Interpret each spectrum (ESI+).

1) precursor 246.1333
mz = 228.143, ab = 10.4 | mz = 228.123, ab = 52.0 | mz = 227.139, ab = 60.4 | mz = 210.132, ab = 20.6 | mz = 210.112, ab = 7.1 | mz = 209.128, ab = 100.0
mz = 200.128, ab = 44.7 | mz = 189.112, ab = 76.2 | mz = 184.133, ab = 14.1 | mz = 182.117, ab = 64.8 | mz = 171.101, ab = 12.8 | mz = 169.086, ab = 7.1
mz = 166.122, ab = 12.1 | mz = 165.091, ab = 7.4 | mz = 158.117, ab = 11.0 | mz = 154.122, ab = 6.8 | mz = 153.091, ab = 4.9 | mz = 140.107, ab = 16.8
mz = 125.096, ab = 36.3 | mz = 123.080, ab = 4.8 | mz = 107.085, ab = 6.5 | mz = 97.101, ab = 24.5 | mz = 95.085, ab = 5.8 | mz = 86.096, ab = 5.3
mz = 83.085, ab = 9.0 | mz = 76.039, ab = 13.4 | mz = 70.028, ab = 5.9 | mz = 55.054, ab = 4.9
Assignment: Ion C11H20NO5+, likely [M+H]+ of C11H19NO5; structure open. Likely class: Carboxylic acids and derivatives. (p = 0.99). RT 2.9 min.
Peaks: 55.054: C4H7+ loss of C7H13NO5 | 70.028: C3H4NO+ loss of C8H16O4 | 76.039: C2H6NO2+ loss of C9H14O3 | 83.085: C6H11+ loss of C5H9NO5 | 86.096: C5H12N+ loss of C6H8O5 | 95.085: C7H11+ loss of C4H9NO5 | 97.101: C7H13+ loss of C4H7NO5 | 107.085: C8H11+ loss of C3H9NO5 | 123.080: C8H11O+ loss of C3H9NO4 | 125.096: C8H13O+ loss of C3H7NO4 | 140.107: C8H14NO+ loss of C3H6O4 | 153.091: C9H13O2+ loss of C2H7NO3 | 154.122: C9H16NO+ loss of C2H4O4 | 158.117: C8H16NO2+ loss of C3H4O3 | 165.091: C10H13O2+ loss of CH7NO3 | 166.122: C10H16NO+ loss of CH4O4 | 169.086: C9H13O3+ loss of C2H7NO2 | 171.101: C9H15O3+ loss of C2H5NO2 | 182.117: C10H16NO2+ loss of CH2O2 + H2O | 184.133: C10H18NO2+ loss of CH2O3 | 189.112: C9H17O4+ loss of C2H3NO | 200.128: C10H18NO3+ loss of CH2O2 | 210.112: C11H16NO3+ loss of 2 H2O | 228.123: C11H18NO4+ loss of H2O
Possible structures for C11H19NO5 [M+H]+ (probability): 9-(carboxymethylamino)-9-oxononanoic acid, O=C(O)CCCCCCCC(=O)NCC(=O)O (in silico): 0.22 | something else: 0.78

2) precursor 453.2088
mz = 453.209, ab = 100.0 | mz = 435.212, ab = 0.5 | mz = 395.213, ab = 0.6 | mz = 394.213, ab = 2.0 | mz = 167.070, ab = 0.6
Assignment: Ion formula C18H38KO10+; adduct and structure open. This ion alone may not settle the call. RT 2.9 min.

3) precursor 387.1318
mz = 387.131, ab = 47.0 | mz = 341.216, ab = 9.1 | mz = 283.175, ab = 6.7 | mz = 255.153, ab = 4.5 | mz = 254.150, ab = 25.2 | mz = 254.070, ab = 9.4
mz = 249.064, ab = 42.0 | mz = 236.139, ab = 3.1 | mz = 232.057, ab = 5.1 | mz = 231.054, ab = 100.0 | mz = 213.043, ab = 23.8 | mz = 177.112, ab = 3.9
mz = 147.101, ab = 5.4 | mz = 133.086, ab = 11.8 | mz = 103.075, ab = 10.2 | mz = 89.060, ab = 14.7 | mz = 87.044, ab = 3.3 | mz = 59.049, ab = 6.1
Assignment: Small ions: 147.101 C7H15O3+, 133.086 C6H13O3+, 103.075 C5H11O2+, 89.060 C4H9O2+, 59.049 C3H7O+. RT 2.9 min.

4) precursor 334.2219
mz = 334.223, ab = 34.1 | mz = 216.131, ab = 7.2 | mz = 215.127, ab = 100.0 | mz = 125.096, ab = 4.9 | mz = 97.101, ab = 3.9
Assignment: Tentative composition C16H32NO6+. This scan alone may not settle the call. (p = 0.82). RT 2.9 min.
Peaks: 125.096: C8H13O+ | 215.127: C11H19O4+ loss of C5H13NO2 | 334.223: C16H32NO6+ precursor

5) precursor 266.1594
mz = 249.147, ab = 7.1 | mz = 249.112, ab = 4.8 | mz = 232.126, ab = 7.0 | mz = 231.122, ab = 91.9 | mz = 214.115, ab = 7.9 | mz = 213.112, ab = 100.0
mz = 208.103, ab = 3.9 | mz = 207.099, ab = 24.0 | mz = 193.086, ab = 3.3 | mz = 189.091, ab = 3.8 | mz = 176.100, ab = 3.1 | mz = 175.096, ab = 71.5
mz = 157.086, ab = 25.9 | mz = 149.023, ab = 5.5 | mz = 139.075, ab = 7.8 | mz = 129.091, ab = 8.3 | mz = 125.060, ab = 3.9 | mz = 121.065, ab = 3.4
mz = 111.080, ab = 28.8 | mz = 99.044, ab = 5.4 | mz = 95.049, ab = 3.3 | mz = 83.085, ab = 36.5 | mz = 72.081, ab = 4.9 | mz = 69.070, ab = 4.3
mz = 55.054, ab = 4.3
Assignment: Tentatively the lipid MG 8:1;O2 (C11H20O6, [M+NH4]+). (p = 0.77). RT 2.9 min.
Peaks: 55.054: C4H7+ | 69.070: C5H9+ loss of C6H15NO6 | 83.085: C6H11+ loss of C5H13NO6 | 99.044: C5H7O2+ loss of C6H17NO4 | 111.080: C7H11O+ loss of C4H13NO5 | 129.091: C7H13O2+ loss of C4H11NO4 | 139.075: C8H11O2+ loss of C3H13NO4 | 157.086: C8H13O3+ loss of C3H11NO3 | 175.096: C8H15O4+ loss of C3H9NO2 | 213.112: C11H17O4+ loss of 2 H2O + NH3 | 231.122: C11H19O5+ loss of H2O + NH3

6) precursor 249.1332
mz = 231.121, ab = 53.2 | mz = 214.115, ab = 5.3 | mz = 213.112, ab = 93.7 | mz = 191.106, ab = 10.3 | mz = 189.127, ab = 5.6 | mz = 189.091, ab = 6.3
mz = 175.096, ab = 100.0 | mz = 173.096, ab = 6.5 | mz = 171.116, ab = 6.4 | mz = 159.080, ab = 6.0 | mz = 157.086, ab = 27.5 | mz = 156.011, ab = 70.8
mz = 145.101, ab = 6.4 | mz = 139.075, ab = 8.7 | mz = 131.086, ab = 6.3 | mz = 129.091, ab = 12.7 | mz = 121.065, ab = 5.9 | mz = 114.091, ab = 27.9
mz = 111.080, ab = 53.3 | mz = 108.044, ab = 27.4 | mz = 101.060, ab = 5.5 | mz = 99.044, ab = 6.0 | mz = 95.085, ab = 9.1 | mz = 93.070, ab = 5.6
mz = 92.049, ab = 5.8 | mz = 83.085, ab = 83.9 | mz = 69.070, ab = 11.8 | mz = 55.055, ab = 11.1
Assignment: Tentatively the lipid MG 8:1;O2 (C11H20O6, [M+H]+). (p = 0.55). RT 2.9 min.
Peaks: 55.055: C4H7+ loss of C7H14O6 | 69.070: C5H9+ loss of C6H12O6 | 83.085: C6H11+ loss of C5H10O6 | 93.070: C7H9+ loss of C4H12O6 | 95.085: C7H11+ loss of C4H10O6 | 99.044: C5H7O2+ loss of C6H14O4 | 101.060: C5H9O2+ loss of C6H12O4 | 111.080: C7H11O+ loss of C4H10O5 | 121.065: C8H9O+ loss of C3H12O5 | 129.091: C7H13O2+ loss of C4H8O4 | 131.086: C10H11+ loss of CH10O6 | 139.075: C8H11O2+ loss of C3H10O4 | 157.086: C8H13O3+ loss of C3H8O3 | 159.080: C11H11O+ loss of H10O5 | 175.096: C8H15O4+ loss of C3H6O2 | 213.112: C11H17O4+ loss of 2 H2O

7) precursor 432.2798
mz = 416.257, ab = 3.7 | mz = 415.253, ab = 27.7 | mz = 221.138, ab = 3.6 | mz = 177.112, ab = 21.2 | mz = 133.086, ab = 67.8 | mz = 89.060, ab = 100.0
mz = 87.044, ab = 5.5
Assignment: [M+NH4]+ of C18H38O10, probably Nonaethylene glycol, OCCOCCOCCOCCOCCOCCOCCOCCOCCO. Likely class: Organooxygen compounds. (p = 0.88). RT 2.9 min.
Peaks: 87.044: C4H7O2+ | 89.060: C4H9O2+ (*CCOCCO) | 133.086: C6H13O3+ (*CCOCCOCCO) | 177.112: C8H17O4+ (*CCOCCOCCOCCO) | 415.253: C18H39O10+ loss of NH3
Possible structures for C18H38O10 [M+NH4]+ (probability): Nonaethylene glycol, OCCOCCOCCOCCOCCOCCOCCOCCOCCO: 0.88 | something else: 0.12

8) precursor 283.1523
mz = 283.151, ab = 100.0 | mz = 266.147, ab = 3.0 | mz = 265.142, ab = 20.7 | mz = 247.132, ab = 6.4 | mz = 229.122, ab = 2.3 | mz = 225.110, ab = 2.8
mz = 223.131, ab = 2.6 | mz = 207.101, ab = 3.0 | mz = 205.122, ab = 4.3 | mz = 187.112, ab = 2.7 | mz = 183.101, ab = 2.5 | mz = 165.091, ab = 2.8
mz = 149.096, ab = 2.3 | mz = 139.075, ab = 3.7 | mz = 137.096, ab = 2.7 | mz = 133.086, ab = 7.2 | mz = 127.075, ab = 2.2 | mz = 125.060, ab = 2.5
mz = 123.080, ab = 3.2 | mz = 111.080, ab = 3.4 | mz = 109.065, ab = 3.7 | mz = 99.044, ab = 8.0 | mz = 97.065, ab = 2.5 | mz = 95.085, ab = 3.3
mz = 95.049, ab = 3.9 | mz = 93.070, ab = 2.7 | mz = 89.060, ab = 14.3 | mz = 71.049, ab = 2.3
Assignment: Tentative formulas, best first: C13H24NaO5+, score 0.18. Losses from the precursor: H2O to 265.142, 2 H2O to 247.132, C2H4O2 to 223.131. Small ions: 149.096 C10H13O+, 139.075 C8H11O2+, 137.096 C9H13O+, 133.086 C6H13O3+, 127.075 C7H11O2+, 125.060 C7H9O2+, 123.080 C8H11O+, 111.080 C7H11O+, 109.065 C7H9O+, 99.044 C5H7O2+, 97.065 C6H9O+, 95.085 C7H11+, 95.049 C6H7O+, 93.070 C7H9+, 89.060 C4H9O2+, 71.049 C4H7O+. RT 2.9 min.

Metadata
Mass spectrometer: Q Exactive
Preparation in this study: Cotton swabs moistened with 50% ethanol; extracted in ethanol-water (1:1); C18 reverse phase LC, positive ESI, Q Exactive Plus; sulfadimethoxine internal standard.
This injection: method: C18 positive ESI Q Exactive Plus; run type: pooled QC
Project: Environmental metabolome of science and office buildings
Tags: built environment
